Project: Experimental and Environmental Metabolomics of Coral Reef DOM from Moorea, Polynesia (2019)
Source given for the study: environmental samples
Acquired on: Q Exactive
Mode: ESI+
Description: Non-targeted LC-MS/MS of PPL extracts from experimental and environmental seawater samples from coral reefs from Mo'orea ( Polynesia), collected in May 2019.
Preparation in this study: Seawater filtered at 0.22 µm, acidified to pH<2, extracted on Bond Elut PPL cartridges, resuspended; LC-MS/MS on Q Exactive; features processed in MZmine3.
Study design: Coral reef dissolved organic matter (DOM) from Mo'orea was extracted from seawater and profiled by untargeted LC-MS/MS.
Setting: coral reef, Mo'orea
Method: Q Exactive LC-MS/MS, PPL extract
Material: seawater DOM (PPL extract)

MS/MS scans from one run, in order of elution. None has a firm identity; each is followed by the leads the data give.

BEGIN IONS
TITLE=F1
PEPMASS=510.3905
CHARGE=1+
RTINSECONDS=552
81.0701 17 C6H9+
85.0649 4
93.0699 5 C7H9+
95.0492 5 C6H7O+
95.0855 10 C7H11+
96.0808 4 C6H10N+
98.0965 14 C6H12N+
99.0440 5 C5H7O2+
99.0806 5 C6H11O+
105.0700 4 C8H9+
107.0857 7 C8H11+
109.0651 4
109.1012 6 C8H13+
114.0915 50 C6H12NO+
116.1070 4
119.0858 5 C9H11+
121.1011 6 C9H13+
123.0803 4 C8H11O+
123.1166 4
128.0708 4
131.1180 4 C6H15N2O+
133.1012 7 C10H13+
135.0806 4
135.1167 4 C10H15+
137.1326 6 C10H17+
145.1014 5 C11H13+
147.1173 4
159.1170 5 C12H15+
177.0913 4
198.1489 15 C11H20NO2+
224.1284 7 C12H18NO3+
226.1440 54 C12H20NO3+
241.1549 50 C12H21N2O3+
338.2441 6 C18H32N3O3+ (loss of C10H20O2)
356.2547 100 C18H34N3O4+ (loss of C10H18O)
475.2767 4
END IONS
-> Ion formula probably C28H52N3O5+.

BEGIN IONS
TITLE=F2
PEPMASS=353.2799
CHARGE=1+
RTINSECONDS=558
81.0701 4 C6H9+
83.0494 3
85.0649 6 C5H9O+
88.1121 6 C5H14N+
93.0700 4 C7H9+
95.0855 4
107.0856 4
109.1012 4 C8H13+
111.0442 6 C6H7O2+
112.0474 3
119.0856 3
121.1012 4 C9H13+
123.0804 3
133.1014 4
135.0807 3
170.1541 48 C10H20NO+ (loss of C10H17NO2)
198.1490 100 C11H20NO2+ (loss of C9H17NO)
209.9775 6
210.9810 5
292.0196 6
293.0228 34
320.0151 3
321.0177 34
END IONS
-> Ion formula probably C20H37N2O3+.

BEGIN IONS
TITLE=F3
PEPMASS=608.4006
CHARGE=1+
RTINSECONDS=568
81.0701 12 C6H9+
83.0857 14 C6H11+
87.0443 23 C4H7O2+
89.0598 100 C4H9O2+
93.0702 14 C7H9+
95.0493 13 C6H7O+
95.0855 13 C7H11+
97.0648 9 C6H9O+
99.0442 10 C5H7O2+
107.0857 13 C8H11+
109.0650 11 C7H9O+
109.1011 9 C8H13+
111.0806 28 C7H11O+
119.0853 12 C9H11+
121.0650 32 C8H9O+
121.1010 13 C9H13+
124.0872 17
131.0706 12 C6H11O3+
131.0855 9 C10H11+
133.0860 71 C6H13O3+
133.1007 14 C10H13+
135.0804 14 C9H11O+
147.0806 25 C10H11O+
149.0962 10 C10H13O+
159.1166 11 C12H15+
161.0960 9 C11H13O+
165.0911 19 C10H13O2+
167.1072 10 C10H15O2+
177.1121 21 C8H17O4+
177.1276 34 C12H17O+
221.1542 46 C14H21O2+
226.1441 14 C12H20NO3+
234.1239 45
265.1796 11 C16H25O3+
480.2727 14
591.3777 15
END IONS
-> [M+NH4]+ of C30H54O11; a weak lead is CCCCc1ccc(OCCOCCOCCOCCOCCOCCOCCOCCOCCOCCO)cc1 or something close to it.
Possible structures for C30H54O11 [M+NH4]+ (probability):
CCCCc1ccc(OCCOCCOCCOCCOCCOCCOCCOCCOCCOCCO)cc1, p=24%
CC(C)(C)c1ccc(OCCOCCOCCOCCOCCOCCOCCOCCOCCOCCO)cc1 (in silico), p=9%
none of these, p=67%

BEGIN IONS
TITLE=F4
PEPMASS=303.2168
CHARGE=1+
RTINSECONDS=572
81.0701 36 C6H9+
85.0650 21 C5H9O+
93.0700 24 C7H9+
95.0856 33 C7H11+
97.0649 15 C6H9O+
99.0805 20 C6H11O+
105.0700 17 C8H9+ (loss of C8H22O5)
107.0856 36 C8H11+ (loss of C8H20O5)
109.0648 12 C7H9O+ (loss of C9H22O4)
109.1013 37 C8H13+ (loss of C8H18O5)
113.0598 14 C6H9O2+ (loss of C10H22O3)
115.0755 17 C6H11O2+ (loss of C10H20O3)
119.0856 25 C9H11+ (loss of C7H20O5)
121.1012 53 C9H13+ (loss of C7H18O5)
123.1168 19 C9H15+ (loss of C7H16O5)
133.1013 18 C10H13+ (loss of C6H18O5)
135.1169 100 C10H15+ (loss of C6H16O5)
137.0962 27 C9H13O+ (loss of C7H18O4)
139.1118 94 C9H15O+ (loss of C7H16O4)
145.1012 13 C11H13+ (loss of C5H18O5)
147.1170 19 C11H15+ (loss of C5H16O5)
157.1023 13 C12H13+ (loss of C4H18O5)
157.1224 50 C9H17O2+ (loss of C7H14O3)
159.1172 13 C12H15+ (loss of C4H16O5)
163.1118 13 C11H15O+ (loss of C5H16O4)
171.1380 23 C10H19O2+ (loss of C6H12O3)
173.1175 15 C9H17O3+ (loss of C7H14O2)
173.1328 12 C13H17+ (loss of C3H14O5)
189.1485 44 C10H21O3+ (loss of C6H10O2)
243.1381 14
243.1757 12
243.2107 12
257.1901 23
285.1490 20
285.1851 43
285.2214 12
END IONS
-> Likely formula C16H30O5 ([M+H]+, ion C16H31O5+).

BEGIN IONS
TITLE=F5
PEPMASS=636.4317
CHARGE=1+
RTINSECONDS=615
87.0442 100 C4H7O2+
89.0598 12 C4H9O2+
95.0492 3
121.0649 14 C8H9O+
131.0704 13 C6H11O3+
133.0860 9 C6H13O3+
147.0805 8 C10H11O+
149.0963 3
157.0862 3
165.0912 12 C10H13O2+
175.0970 4 C8H15O4+
209.1174 3
219.1226 4 C10H19O5+
233.1902 17 C16H25O+
277.2165 25 C18H29O2+
321.2427 6 C20H33O3+
618.4238 4
636.4379 5 precursor
END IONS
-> Ion formula probably C32H62NO11+.

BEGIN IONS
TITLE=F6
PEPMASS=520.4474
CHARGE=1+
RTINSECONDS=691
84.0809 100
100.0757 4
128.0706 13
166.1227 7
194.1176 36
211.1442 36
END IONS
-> Candidate ion formulas, none certain: C31H58N3O3+, score 0.84. The first would be C31H57N3O3 as [M+H]+. If C31H58N3O3+: fragment formulas: 211.1442 C11H19N2O2+, 194.1176 C11H16NO2+, 166.1227 C10H16NO+, 128.0706 C6H10NO2+, 84.0809 C5H10N+.

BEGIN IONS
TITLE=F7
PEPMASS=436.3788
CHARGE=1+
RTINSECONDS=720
81.0701 11 C6H9+
83.0857 4 C6H11+
85.1013 17 C6H13+
89.0598 21
95.0856 28 C7H11+
97.1013 8 C7H13+
112.1121 5 C7H14N+
117.0914 4
133.0862 8
140.1071 38 C8H14NO+
154.1234 3
154.1590 8 C10H20N+
172.1333 70 C9H18NO2+
172.1696 100 C10H22NO+
195.1231 7
419.3730 9
END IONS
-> Likely formula C27H49NO3 ([M+H]+, ion C27H50NO3+).

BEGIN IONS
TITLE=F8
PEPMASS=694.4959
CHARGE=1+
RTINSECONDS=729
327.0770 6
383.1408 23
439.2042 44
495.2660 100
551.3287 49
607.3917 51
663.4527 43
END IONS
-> Candidate ion formulas, none certain: C43H69NO4P+, score 0.25. Mass differences fit CH5N to 663.4527.
